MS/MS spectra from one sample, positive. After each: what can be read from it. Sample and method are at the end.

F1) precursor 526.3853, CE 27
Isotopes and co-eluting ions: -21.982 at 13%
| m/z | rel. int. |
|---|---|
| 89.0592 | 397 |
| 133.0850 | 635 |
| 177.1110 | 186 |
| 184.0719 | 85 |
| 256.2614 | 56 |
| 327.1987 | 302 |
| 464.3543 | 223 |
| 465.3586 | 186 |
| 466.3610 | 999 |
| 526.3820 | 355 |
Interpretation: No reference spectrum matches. Ranked ion formulas (unconfirmed): C28H52N3O6+ (score 0.18, explains 62%). Mass differences fit C2H4O2 to 466.3610. Fragments with one fitting formula: 133.0850 C6H13O3+, 89.0592 C4H9O2+. Possible markers: 133.0850 (polyethylene glycol unit), 89.0592 (polyethylene glycol unit). Retention time: 6.0 min.

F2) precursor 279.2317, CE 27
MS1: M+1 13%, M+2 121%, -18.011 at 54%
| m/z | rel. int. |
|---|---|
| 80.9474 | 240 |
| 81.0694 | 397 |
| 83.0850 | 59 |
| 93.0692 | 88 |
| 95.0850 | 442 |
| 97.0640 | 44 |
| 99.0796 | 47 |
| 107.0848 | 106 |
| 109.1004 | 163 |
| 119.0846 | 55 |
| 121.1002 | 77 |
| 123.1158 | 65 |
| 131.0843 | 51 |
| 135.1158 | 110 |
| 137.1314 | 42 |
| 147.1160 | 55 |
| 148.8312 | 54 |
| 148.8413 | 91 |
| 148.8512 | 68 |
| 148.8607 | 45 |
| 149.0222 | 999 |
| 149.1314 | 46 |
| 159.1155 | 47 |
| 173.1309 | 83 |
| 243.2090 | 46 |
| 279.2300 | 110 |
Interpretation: Ion formula C18H31O2+; adduct and structure open. Retention time: 6.0 min.

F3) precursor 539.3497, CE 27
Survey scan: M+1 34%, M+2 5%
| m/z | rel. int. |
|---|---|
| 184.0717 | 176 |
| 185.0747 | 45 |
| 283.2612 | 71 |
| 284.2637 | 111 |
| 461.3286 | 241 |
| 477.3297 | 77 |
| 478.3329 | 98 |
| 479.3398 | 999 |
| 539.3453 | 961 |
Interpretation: Ion formula C32H52KO4+; adduct and structure open. This ion alone may not settle the call. Much of the strong signal is not assigned to this ion. Retention time: 6.0 min.

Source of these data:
Organism or sample type: Helicoverpa armigera
MS platform: Thermo Fusion Tribrid Orbitrap
Material: whole larvae
Medium: artificial diet
Treatment: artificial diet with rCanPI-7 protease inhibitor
Time: late response (48 h)
Method: positive mode
Sample metadata: sample source: Late
Project: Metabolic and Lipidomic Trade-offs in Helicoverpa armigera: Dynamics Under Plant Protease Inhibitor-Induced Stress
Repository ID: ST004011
